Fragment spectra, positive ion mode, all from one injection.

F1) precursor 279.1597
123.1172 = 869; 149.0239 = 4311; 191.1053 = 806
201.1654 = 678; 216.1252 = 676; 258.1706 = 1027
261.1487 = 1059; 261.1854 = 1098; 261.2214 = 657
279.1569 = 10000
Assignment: Likely formula C16H22O4 ([M+H]+, ion C16H23O4+). Retention time: 206 s.
Annotated peaks: 279.1569: C16H23O4+ (precursor) | 261.1487: C16H21O3+ (loss of H2O) | 149.0239: C8H5O3+ | 123.1172: C9H15+
Candidates for C16H22O4 [M+H]+, with the chance of each: Dibutyl phthalate, CCCCOC(=O)c1ccccc1C(=O)OCCCC 21% | none of these 79%

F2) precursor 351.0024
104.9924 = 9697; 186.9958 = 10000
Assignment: Reads as salt cluster ion (C8H12O8Na5+). Retention time: 155 s.

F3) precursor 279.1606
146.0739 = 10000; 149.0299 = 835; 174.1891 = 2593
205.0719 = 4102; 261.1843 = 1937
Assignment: Best ion formula, uncertain: C16H23O4+. A better scan would help confirm this. Retention time: 188 s.

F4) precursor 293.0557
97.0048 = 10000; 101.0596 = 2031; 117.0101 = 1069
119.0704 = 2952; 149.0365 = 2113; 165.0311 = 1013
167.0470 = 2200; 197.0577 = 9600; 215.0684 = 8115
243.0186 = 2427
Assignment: Candidate ion formulas, none certain: C7H19O8P2+ (94% of fragment height). Low-mass fragments fit 119.0704 C5H11O3+. Retention time: 145 s.

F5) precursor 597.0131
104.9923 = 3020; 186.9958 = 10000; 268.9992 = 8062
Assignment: Reads as salt cluster ion (C14H21O14Na8+). Retention time: 171 s.

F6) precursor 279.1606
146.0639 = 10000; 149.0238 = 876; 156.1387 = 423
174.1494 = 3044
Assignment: Ion formula C16H23O4+; adduct and structure open. A better scan would help confirm this. Some main peaks are unassigned, so the spectrum may be mixed. Retention time: 187 s.

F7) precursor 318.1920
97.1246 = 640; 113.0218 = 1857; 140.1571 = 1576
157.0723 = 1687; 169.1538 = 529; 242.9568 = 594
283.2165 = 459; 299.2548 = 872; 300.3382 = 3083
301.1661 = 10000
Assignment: Best ion formula, uncertain: C15H28NO6+. A better scan would help confirm this. Retention time: 206 s.
Annotated peaks: 301.1661: C15H25O6+ (loss of NH3)

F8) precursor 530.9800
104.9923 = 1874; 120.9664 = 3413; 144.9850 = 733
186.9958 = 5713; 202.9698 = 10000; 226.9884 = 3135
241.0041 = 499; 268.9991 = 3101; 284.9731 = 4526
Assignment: Reads as inorganic or metal-containing ion. Retention time: 168 s.

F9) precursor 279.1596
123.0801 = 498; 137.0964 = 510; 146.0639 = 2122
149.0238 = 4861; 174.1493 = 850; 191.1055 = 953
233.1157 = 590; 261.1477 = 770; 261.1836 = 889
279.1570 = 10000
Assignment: Precursor loses H2O to 261.1477. Retention time: 195 s.

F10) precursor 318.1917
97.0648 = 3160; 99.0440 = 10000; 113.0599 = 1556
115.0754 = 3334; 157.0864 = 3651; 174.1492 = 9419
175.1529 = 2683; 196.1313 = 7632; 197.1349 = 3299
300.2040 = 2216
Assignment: Best ion formula, uncertain: C15H28NO6+. Retention time: 196 s.
Annotated peaks: 174.1492: C9H20NO2+ | 157.0864: C8H13O3+ | 115.0754: C6H11O2+ | 113.0599: C6H9O2+ | 99.0440: C5H7O2+ | 97.0648: C6H9O+

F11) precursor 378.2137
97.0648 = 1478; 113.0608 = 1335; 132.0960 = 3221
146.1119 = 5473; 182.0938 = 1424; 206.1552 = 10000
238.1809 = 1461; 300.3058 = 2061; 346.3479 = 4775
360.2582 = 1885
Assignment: Low-mass fragments fit 113.0608 C6H9O2+. Retention time: 202 s.

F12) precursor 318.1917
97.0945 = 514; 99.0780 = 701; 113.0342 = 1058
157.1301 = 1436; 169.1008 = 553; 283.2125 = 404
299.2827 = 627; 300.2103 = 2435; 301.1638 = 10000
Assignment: Likely formula C15H24O6 ([M+NH4]+, ion C15H28NO6+). A better scan would help confirm this. Retention time: 197 s.
Annotated peaks: 301.1638: C15H25O6+ (loss of NH3) | 169.1008: C13H13+

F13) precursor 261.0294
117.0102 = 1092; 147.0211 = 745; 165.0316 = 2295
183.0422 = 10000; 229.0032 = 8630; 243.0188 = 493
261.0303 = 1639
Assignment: Reads as metal adduct ion. Retention time: 146 s.

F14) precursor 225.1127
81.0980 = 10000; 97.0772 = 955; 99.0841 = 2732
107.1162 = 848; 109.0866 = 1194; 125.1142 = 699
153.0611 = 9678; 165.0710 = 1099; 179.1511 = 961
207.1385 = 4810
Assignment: Best ion formula, uncertain: C12H17O4+. A better scan would help confirm this. Some main peaks are unassigned, so the spectrum may be mixed. Retention time: 214 s.

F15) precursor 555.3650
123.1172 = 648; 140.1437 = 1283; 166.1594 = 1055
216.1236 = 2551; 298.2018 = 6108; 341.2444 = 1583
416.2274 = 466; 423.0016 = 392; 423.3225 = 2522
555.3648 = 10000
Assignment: Likely formula C29H50N2O8 ([M+H]+, ion C29H51N2O8+). A better scan would help confirm this. Retention time: 212 s.
Annotated peaks: 555.3648: C29H51N2O8+ (precursor) | 423.3225: C24H43N2O4+ | 416.2274: C20H34NO8+ | 341.2444: C18H33N2O4+ | 298.2018: C16H28NO4+ | 216.1236: C10H18NO4+ | 166.1594: C11H20N+ | 140.1437: C9H18N+ | 123.1172: C9H15+

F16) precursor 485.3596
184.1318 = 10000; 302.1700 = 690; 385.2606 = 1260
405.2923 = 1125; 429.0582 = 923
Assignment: Best ion formula, uncertain: C26H49N2O6+. A better scan would help confirm this. Retention time: 210 s.

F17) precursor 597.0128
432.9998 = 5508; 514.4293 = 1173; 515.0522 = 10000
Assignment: Reads as salt cluster ion (C14H21O14Na8+). A better scan would help confirm this. Retention time: 150 s.

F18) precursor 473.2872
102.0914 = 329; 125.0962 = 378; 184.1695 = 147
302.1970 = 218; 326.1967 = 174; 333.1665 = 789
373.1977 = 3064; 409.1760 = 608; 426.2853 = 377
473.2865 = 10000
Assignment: Candidate ion formulas, none certain: C23H41N2O8+ (85% of fragment height). Retention time: 192 s.

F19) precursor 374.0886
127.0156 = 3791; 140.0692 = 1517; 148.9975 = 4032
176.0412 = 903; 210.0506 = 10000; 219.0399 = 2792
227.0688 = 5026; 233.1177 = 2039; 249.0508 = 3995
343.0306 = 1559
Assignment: Not annotated. Retention time: 147 s.

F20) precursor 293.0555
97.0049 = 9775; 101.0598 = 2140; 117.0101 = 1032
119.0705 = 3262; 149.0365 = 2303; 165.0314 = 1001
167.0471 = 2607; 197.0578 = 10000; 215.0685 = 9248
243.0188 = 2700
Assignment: Candidate ion formulas, none certain: C7H19O8P2+ (100% of fragment height). Low-mass fragments fit 119.0705 C5H11O3+. Retention time: 135 s.

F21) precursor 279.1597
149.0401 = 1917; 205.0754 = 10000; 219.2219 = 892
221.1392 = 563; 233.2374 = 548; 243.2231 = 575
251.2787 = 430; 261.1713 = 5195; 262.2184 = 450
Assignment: Ion formula C16H23O4+; adduct and structure open. A better scan would help confirm this. Some main peaks are unassigned, so the spectrum may be mixed. Retention time: 207 s.

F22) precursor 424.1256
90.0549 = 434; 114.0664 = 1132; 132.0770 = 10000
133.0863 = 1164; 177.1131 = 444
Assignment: Unknown. Retention time: 141 s.

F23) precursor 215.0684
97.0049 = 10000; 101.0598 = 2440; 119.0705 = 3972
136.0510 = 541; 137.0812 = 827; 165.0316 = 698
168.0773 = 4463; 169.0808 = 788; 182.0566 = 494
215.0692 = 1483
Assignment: Best ion formula, uncertain: C6H16O6P+. Retention time: 136 s.
Annotated peaks: 215.0692: C6H16O6P+ (precursor) | 165.0316: C5H10O4P+ (loss of CH6O2) | 119.0705: C5H11O3+ (loss of CH5O3P) | 101.0598: C5H9O2+ | 97.0049: CH6O3P+

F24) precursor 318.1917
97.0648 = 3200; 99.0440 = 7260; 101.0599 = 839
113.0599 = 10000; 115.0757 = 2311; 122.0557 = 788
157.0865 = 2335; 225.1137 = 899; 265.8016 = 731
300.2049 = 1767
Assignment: Likely formula C15H24O6 ([M+NH4]+, ion C15H28NO6+). Retention time: 216 s.
Annotated peaks: 225.1137: C12H17O4+ (loss of C3H11NO2) | 157.0865: C8H13O3+ | 115.0757: C6H11O2+ | 113.0599: C6H9O2+ | 101.0599: C5H9O2+ | 99.0440: C5H7O2+ | 97.0648: C6H9O+

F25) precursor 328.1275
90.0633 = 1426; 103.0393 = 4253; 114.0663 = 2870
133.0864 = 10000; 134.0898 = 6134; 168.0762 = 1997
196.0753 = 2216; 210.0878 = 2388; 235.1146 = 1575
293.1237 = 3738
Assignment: Low-mass fragments fit 168.0762 C7H10N3O2+, 133.0864 C6H13O3+, 103.0393 C4H7O3+. Retention time: 141 s.

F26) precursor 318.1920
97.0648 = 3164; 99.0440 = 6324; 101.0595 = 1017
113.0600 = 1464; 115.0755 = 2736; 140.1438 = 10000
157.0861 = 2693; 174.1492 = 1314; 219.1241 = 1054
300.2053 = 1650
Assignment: Best ion formula, uncertain: C15H28NO6+. Retention time: 206 s.
Annotated peaks: 219.1241: C10H19O5+ (loss of C5H9NO) | 174.1492: C9H20NO2+ | 157.0861: C8H13O3+ | 115.0755: C6H11O2+ | 113.0600: C6H9O2+ | 101.0595: C5H9O2+ | 99.0440: C5H7O2+ | 97.0648: C6H9O+

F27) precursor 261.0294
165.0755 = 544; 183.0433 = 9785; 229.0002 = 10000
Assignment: Reads as metal adduct ion. A better scan would help confirm this. Retention time: 146 s.

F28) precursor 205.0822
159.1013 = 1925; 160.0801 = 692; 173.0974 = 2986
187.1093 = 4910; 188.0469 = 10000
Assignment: Ion formula C7H13N2O5+; adduct and structure open. A better scan would help confirm this. Some main peaks are unassigned, so the spectrum may be mixed. Retention time: 134 s.

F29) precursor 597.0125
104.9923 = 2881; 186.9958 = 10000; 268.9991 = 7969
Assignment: Reads as salt cluster ion (C14H21O14Na8+). Retention time: 160 s.

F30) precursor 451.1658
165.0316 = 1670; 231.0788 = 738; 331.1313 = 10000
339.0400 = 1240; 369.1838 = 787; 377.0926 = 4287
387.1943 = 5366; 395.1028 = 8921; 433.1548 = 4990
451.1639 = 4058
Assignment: Candidate ion formulas, none certain: C19H33O8P2+ (100% of fragment height). Precursor loses H2O to 433.1548, C4H8 to 395.1028. Retention time: 210 s.

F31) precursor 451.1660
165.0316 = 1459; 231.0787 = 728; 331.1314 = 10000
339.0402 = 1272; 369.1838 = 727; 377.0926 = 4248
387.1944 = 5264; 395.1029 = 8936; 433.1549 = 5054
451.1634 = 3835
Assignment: Precursor loses H2O to 433.1549, C4H8 to 395.1029. Retention time: 201 s.

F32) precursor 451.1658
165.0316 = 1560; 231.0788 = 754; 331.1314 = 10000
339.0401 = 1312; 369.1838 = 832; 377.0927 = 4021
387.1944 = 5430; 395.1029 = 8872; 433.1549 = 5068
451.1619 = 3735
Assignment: Candidate ion formulas, none certain: C25H29ClNaO4+ (98% of fragment height). Precursor loses H2O to 433.1549, C4H8 to 395.1029. Retention time: 191 s.

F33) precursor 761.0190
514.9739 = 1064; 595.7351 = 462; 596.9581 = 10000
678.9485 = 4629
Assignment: Reads as salt cluster ion (C18H27O18Na10+). A better scan would help confirm this. Retention time: 162 s.

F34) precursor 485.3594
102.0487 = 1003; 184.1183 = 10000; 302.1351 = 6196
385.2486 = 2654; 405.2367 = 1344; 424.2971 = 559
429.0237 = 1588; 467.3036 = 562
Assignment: Ion formula C26H49N2O6+; adduct and structure open. A better scan would help confirm this. Some main peaks are unassigned, so the spectrum may be mixed. Retention time: 201 s.

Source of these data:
Source: Homo sapiens
Mass spectrometer: LTQ Velos ETD
Material: cerebrospinal fluid
Clinical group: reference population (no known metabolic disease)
Method: lipidomics LC-MS/MS positive mode
Study: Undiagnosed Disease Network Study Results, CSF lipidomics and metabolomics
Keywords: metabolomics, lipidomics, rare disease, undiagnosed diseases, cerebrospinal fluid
